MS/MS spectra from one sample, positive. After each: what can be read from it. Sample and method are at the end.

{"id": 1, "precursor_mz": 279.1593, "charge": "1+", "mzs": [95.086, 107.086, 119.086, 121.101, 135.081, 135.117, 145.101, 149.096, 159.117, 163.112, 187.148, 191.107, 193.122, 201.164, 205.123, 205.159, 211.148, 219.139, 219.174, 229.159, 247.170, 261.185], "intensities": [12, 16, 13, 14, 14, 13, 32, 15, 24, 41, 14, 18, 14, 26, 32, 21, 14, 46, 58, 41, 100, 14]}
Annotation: Neutral losses: C2H4O2 to 219.139, C2H2O3 to 205.159. Fragments: 219.139 C14H19O2+, 205.123 C13H17O2+, 163.112 C11H15O+. C16H23O4+; most likely C16H22O4 as [M+H]+. No structure assigned. (p = 0.78). Retention time: 10.1 min.

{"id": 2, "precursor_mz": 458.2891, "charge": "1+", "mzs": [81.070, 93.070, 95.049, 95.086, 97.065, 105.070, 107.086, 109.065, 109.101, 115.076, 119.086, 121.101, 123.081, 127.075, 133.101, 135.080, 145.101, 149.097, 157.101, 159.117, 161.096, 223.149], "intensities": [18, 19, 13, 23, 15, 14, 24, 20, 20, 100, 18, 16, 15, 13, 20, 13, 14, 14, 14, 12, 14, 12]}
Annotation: Tentative composition C27H40NO5+. This ion alone may not settle the call. (p = 0.79). Retention time: 10.1 min.

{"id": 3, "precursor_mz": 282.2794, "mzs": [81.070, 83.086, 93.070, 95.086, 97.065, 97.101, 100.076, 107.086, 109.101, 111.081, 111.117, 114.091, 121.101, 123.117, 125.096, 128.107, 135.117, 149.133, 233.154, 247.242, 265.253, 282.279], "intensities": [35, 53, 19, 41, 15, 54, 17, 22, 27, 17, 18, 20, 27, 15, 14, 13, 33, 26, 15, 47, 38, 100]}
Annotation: Neutral losses: NH3 to 265.253, H2O + NH3 to 247.242. Tentatively the lipid FA 18:1 amide (C18H35NO, [M+H]+). (p = 0.52). Retention time: 10.1 min.

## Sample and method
Source given for the study: Ocean Environmental Samples
Mass spectrometer: Q Exactive
Sample: method: Q Exactive
Project: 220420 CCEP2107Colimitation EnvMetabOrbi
